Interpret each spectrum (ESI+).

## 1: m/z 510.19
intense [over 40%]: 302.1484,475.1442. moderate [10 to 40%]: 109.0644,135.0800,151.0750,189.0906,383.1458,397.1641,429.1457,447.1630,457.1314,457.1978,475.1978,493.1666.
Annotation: Low-mass fragments fit 151.0750 C9H11O2+, 135.0800 C9H11O+, 109.0644 C7H9O+. Eluted at 314 s.

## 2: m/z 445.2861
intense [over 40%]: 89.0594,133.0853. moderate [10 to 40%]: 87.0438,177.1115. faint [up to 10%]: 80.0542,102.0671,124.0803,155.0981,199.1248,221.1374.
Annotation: Low-mass fragments fit 133.0853 C6H13O3+, 89.0594 C4H9O2+, 87.0438 C4H7O2+. Eluted at 315 s.

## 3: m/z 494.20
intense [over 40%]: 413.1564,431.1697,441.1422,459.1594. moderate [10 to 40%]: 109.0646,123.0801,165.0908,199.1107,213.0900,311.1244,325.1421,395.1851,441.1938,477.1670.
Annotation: Low-mass fragments fit 165.0908 C10H13O2+, 123.0801 C8H11O+, 109.0646 C7H9O+. Eluted at 321 s.

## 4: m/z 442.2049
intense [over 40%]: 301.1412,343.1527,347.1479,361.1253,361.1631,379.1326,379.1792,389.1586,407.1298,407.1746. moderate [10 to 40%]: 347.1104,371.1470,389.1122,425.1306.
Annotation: Not annotated. Eluted at 322 s.

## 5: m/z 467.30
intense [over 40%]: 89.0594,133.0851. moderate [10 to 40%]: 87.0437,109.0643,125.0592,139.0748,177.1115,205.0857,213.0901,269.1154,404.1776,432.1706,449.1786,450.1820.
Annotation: Low-mass fragments fit 133.0851 C6H13O3+, 125.0592 C7H9O2+, 109.0643 C7H9O+, 89.0594 C4H9O2+, 87.0437 C4H7O2+. Eluted at 323 s.

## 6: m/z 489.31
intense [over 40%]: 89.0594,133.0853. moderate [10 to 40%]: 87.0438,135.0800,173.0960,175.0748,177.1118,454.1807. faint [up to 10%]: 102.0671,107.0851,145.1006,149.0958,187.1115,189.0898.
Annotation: Low-mass fragments fit 149.0958 C10H13O+, 145.1006 C11H13+, 135.0800 C9H11O+, 133.0853 C6H13O3+, 107.0851 C8H11+, 89.0594 C4H9O2+, 87.0438 C4H7O2+. Eluted at 328 s.

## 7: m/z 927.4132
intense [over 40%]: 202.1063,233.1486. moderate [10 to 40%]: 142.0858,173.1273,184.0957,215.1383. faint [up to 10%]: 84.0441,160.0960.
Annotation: Low-mass fragments fit 160.0960 C7H14NO3+, 142.0858 C7H12NO2+, 84.0441 C4H6NO+. Eluted at 330 s.

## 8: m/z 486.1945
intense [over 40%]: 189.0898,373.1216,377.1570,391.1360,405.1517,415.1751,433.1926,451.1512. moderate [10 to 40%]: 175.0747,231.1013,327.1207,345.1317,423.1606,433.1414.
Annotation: Unknown. Eluted at 333 s.

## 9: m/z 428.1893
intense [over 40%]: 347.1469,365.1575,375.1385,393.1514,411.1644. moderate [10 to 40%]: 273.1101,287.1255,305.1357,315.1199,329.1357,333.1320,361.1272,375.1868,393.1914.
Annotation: No confident match or formula. Eluted at 334 s.

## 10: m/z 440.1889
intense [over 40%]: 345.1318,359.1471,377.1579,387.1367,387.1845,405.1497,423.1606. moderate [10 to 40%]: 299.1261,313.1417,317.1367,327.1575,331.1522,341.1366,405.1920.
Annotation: No annotation. Eluted at 335 s.

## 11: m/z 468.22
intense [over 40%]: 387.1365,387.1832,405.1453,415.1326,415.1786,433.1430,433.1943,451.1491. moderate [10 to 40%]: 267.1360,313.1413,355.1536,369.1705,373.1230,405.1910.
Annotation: No confident match or formula. Eluted at 335 s.

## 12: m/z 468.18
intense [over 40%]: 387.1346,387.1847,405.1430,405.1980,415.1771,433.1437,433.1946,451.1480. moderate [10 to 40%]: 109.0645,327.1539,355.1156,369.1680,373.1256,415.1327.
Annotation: Reads as metal adduct ion. (p = 0.56). Eluted at 336 s.

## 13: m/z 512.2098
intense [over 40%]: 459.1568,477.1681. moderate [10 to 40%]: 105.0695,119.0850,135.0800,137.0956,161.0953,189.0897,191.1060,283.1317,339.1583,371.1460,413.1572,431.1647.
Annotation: Low-mass fragments fit 137.0956 C9H13O+, 135.0800 C9H11O+, 119.0850 C9H11+, 105.0695 C8H9+. Eluted at 336 s.

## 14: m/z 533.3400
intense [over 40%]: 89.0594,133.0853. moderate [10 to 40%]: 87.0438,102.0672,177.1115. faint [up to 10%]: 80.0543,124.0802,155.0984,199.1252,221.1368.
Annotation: Low-mass fragments fit 133.0853 C6H13O3+, 89.0594 C4H9O2+, 87.0438 C4H7O2+. Eluted at 336 s.

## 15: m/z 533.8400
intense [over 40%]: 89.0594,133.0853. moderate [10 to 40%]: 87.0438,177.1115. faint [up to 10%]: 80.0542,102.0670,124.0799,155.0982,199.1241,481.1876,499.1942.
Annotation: Low-mass fragments fit 133.0853 C6H13O3+, 89.0594 C4H9O2+, 87.0438 C4H7O2+. Eluted at 336 s.

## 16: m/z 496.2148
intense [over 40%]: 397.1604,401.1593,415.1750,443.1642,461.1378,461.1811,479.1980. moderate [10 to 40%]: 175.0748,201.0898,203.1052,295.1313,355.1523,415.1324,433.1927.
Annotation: Unassigned. Eluted at 337 s.

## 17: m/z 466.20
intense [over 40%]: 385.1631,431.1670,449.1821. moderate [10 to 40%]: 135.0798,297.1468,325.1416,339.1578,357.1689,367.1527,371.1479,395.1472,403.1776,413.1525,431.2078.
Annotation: Low-mass fragments fit 135.0798 C9H11O+. Eluted at 339 s.

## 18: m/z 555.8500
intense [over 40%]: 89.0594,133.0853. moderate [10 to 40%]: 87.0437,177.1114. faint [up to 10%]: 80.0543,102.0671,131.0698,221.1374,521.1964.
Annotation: Low-mass fragments fit 133.0853 C6H13O3+, 89.0594 C4H9O2+, 87.0437 C4H7O2+. Eluted at 340 s.

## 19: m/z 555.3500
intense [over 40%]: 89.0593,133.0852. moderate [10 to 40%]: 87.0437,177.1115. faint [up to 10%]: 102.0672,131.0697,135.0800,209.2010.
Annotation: Low-mass fragments fit 133.0852 C6H13O3+, 89.0593 C4H9O2+, 87.0437 C4H7O2+. Eluted at 341 s.

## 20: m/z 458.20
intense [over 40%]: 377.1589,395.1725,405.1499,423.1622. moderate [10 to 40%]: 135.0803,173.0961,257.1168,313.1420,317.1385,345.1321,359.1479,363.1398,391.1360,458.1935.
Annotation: Low-mass fragments fit 135.0803 C9H11O+. Eluted at 342 s.

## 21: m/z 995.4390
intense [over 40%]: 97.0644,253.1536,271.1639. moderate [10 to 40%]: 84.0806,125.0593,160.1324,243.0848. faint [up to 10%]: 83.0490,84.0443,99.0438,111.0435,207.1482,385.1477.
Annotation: Low-mass fragments fit 160.1324 C8H18NO2+, 125.0593 C7H9O2+, 111.0435 C6H7O2+, 97.0644 C6H9O+, 84.0806 C5H10N+. Eluted at 346 s.

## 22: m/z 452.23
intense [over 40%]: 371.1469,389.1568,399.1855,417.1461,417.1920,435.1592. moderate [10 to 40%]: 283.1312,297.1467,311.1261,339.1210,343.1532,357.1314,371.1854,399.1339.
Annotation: Unassigned. Eluted at 346 s.

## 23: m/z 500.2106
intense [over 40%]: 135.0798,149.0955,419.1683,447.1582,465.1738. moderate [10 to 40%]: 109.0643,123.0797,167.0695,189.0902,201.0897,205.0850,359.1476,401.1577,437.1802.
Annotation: Low-mass fragments fit 149.0955 C10H13O+, 135.0798 C9H11O+, 123.0797 C8H11O+, 109.0643 C7H9O+. Eluted at 348 s.

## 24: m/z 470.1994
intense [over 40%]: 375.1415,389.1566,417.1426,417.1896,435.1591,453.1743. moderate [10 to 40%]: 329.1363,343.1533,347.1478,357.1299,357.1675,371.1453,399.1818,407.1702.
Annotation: No confident match or formula. Eluted at 349 s.

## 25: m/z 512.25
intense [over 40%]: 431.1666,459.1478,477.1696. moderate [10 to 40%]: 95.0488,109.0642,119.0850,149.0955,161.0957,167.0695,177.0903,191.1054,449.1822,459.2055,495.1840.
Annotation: Low-mass fragments fit 149.0955 C10H13O+, 119.0850 C9H11+, 109.0642 C7H9O+, 95.0488 C6H7O+. Eluted at 350 s.

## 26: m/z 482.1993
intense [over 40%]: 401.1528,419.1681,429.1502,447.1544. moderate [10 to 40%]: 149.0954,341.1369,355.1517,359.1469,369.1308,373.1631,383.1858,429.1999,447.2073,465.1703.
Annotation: Low-mass fragments fit 149.0954 C10H13O+. Eluted at 351 s.

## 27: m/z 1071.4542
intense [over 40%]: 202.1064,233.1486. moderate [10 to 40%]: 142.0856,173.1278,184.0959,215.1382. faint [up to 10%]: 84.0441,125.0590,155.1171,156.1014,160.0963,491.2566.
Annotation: Low-mass fragments fit 173.1278 C8H17N2O2+, 160.0963 C7H14NO3+, 156.1014 C8H14NO2+, 142.0856 C7H12NO2+, 84.0441 C4H6NO+. Eluted at 352 s.

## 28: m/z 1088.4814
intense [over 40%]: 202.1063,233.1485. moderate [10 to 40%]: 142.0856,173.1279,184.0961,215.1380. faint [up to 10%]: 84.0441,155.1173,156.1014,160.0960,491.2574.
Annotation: Low-mass fragments fit 173.1279 C8H17N2O2+, 160.0960 C7H14NO3+, 142.0856 C7H12NO2+, 84.0441 C4H6NO+. Eluted at 353 s.

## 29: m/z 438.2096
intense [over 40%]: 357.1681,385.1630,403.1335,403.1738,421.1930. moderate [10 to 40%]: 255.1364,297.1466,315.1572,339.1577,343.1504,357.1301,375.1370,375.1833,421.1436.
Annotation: Unassigned. Eluted at 354 s.

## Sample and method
Source given for the study: environmental samples
MS platform: Q Exactive
Sample metadata: method: C18 reverse phase, positive mode, Q Exactive; material: soil dissolved organic matter; setting: Amazon rain-forest soil; extract: solid phase extraction (PPL), methanol
Title: Soil DOM
Keywords: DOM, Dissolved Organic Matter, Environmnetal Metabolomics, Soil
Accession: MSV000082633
